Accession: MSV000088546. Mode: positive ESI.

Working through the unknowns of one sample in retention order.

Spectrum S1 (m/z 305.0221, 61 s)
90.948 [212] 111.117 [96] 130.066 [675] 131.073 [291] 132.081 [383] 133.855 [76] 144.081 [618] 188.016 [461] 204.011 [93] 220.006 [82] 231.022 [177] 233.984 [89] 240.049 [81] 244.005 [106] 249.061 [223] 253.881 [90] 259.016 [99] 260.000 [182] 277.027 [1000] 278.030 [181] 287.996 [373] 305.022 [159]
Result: Reads as iron adduct ion (FeC12H13N2O4+). This scan alone may not settle the call.

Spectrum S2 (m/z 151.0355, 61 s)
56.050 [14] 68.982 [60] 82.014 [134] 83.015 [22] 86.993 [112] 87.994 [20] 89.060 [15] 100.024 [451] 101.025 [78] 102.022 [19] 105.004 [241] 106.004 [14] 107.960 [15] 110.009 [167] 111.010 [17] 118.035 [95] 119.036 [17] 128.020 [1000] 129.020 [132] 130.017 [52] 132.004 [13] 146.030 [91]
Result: Reads as magnesium adduct ion (MgC5H7N2O2+).

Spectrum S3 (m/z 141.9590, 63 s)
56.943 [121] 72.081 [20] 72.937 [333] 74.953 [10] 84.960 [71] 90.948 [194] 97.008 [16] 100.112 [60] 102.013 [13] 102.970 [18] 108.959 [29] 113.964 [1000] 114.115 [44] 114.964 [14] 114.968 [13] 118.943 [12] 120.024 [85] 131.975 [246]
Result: Likely inorganic or metal-containing ion.

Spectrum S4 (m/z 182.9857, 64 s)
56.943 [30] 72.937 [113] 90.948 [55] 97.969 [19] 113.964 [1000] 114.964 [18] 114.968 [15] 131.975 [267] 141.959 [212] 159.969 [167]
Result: Likely inorganic or metal-containing ion.

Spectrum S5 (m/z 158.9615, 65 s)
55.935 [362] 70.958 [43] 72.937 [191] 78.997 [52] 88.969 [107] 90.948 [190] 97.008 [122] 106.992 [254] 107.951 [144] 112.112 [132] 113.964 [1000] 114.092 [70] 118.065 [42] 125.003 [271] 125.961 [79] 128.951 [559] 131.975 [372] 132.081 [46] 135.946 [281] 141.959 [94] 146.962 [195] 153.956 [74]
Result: Likely inorganic or metal-containing ion.

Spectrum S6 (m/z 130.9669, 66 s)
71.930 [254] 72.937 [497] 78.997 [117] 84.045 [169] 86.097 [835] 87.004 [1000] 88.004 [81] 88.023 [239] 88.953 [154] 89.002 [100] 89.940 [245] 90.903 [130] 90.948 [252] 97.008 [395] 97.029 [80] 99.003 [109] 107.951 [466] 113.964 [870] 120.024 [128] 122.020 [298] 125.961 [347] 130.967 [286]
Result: Reads as iron adduct ion (FeC2H5NO2+).

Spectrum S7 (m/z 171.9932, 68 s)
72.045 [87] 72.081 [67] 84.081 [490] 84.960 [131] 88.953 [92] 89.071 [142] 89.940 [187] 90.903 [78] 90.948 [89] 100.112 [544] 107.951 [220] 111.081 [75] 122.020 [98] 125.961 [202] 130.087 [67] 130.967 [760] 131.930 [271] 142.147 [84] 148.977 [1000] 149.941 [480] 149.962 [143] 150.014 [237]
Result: Likely inorganic or metal-containing ion.

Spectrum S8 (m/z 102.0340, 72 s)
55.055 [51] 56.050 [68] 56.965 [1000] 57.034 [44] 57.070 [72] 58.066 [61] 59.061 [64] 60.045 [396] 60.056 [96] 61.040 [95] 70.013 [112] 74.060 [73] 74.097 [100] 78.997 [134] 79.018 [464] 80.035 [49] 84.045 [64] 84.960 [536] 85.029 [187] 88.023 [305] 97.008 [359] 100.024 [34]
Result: Unassigned.

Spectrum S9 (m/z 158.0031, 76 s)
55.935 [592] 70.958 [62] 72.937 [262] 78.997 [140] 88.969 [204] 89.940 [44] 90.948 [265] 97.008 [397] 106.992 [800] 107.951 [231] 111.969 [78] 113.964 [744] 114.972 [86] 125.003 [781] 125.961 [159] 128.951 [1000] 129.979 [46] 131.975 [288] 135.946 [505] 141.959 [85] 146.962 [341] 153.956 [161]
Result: Likely inorganic or metal-containing ion. This scan alone may not settle the call.

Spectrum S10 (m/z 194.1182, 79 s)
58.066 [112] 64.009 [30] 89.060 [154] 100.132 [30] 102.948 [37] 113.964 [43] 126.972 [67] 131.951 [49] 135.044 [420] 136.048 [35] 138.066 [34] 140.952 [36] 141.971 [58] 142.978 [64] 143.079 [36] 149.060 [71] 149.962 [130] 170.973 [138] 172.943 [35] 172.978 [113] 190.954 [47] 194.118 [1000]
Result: Ion formula C11H16NO2+; adduct and structure open. This scan alone may not settle the call.
Peak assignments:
194.118: C11H16NO2+ precursor
149.060: C9H9O2+ (loss of C2H7N)
135.044: C8H7O2+ (loss of C3H9N)
58.066: C3H8N+ (loss of C8H8O2)

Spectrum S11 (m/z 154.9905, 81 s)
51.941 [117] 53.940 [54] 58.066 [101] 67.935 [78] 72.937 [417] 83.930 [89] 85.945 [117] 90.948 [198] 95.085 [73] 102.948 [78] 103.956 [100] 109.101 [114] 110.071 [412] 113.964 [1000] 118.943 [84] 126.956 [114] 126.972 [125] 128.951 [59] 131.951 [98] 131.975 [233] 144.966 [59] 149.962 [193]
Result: Likely inorganic or metal-containing ion.

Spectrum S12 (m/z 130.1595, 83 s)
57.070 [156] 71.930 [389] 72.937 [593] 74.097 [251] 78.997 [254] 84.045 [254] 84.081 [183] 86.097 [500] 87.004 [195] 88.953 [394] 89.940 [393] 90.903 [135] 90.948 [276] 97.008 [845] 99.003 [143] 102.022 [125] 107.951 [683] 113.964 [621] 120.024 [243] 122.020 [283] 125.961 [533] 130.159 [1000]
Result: Tentative composition C8H20N+. This scan alone may not settle the call. Much of the strong signal is not assigned to this ion.

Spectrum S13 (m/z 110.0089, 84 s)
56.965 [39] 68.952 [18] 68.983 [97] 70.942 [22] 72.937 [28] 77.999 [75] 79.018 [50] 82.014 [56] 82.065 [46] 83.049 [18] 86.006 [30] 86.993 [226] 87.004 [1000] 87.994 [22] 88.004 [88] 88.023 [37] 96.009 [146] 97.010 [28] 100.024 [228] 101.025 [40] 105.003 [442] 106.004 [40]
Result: Reads as magnesium adduct ion (MgC3H4NO2+).

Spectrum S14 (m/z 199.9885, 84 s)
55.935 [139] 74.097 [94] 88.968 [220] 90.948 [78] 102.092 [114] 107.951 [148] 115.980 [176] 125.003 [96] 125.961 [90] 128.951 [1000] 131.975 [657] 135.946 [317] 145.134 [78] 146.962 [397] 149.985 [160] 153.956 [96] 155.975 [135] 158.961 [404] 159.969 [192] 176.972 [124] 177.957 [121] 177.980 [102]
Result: Likely inorganic or metal-containing ion.

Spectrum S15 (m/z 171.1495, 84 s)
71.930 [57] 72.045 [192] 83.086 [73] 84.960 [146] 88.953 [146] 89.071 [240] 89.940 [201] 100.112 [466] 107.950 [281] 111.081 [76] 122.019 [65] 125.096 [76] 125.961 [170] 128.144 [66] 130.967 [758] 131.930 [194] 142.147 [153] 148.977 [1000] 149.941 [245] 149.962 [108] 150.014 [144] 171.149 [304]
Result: C9H19N2O+; most likely C9H18N2O as [M+H]+. No structure assigned. Much of the strong signal is not assigned to this ion.

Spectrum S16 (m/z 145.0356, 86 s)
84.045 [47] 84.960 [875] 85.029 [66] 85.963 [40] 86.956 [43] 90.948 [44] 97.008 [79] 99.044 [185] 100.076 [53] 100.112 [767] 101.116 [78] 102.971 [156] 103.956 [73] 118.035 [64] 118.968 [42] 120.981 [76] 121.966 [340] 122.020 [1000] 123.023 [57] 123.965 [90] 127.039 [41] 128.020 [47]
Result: Small ions: 99.044 C5H7O2+, 85.029 C4H5O2+.

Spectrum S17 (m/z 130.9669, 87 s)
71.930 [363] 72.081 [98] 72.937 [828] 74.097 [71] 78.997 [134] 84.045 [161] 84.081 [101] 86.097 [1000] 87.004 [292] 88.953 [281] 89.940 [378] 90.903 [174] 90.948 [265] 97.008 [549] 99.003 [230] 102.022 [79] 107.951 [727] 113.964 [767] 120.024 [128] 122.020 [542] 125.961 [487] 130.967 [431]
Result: Reads as iron adduct ion (FeC2H5NO2+).

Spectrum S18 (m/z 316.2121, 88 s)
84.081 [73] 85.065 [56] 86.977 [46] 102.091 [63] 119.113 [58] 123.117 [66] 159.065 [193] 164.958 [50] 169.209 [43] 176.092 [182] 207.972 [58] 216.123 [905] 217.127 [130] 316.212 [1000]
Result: [M+H]+ of C16H29NO5; best candidate, uncertain: COC(=O)CCC(=O)OCCN1C(C)(C)CC(O)CC1(C)C.
Structure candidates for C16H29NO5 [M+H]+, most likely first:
COC(=O)CCC(=O)OCCN1C(C)(C)CC(O)CC1(C)C 63%
C=C(CC(=O)OC)OOCCN1C(C)(C)CC(O)CC1(C)C 6%
COC(=O)CCC(=O)OCCN1C(C)(C)CCC(O)C1(C)C 3%
something else 28%
Peak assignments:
316.212: C16H30NO5+ precursor
216.123: C10H18NO4+ (loss of C6H12O)
176.092: C7H14NO4+ (loss of C9H16O)
159.065: C7H11O4+ (loss of C9H19NO)
123.117: C9H15+ (loss of C7H15NO5)
102.091: C5H12NO+
85.065: C5H9O+
84.081: C5H10N+

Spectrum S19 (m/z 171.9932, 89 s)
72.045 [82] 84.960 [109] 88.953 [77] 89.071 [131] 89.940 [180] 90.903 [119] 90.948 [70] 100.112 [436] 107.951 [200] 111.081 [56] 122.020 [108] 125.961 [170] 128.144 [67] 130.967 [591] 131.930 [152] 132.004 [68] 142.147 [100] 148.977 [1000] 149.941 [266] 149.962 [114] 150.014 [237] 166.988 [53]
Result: Likely inorganic or metal-containing ion.

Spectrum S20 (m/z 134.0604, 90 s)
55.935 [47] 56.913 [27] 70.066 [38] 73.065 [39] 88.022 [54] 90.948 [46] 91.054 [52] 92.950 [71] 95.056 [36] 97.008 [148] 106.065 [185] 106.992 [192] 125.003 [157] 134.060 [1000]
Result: Ion formula C8H8NO+; adduct and structure open.

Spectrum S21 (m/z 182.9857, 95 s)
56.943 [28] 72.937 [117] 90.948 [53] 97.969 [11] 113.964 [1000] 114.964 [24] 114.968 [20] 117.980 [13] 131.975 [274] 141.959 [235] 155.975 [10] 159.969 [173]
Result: Likely inorganic or metal-containing ion.

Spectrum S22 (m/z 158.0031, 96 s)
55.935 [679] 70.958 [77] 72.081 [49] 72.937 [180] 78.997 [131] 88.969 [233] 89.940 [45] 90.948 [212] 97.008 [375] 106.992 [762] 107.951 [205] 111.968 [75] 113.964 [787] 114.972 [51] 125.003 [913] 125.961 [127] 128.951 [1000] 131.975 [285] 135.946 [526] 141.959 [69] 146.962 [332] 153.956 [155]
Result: Likely inorganic or metal-containing ion. This scan alone may not settle the call.
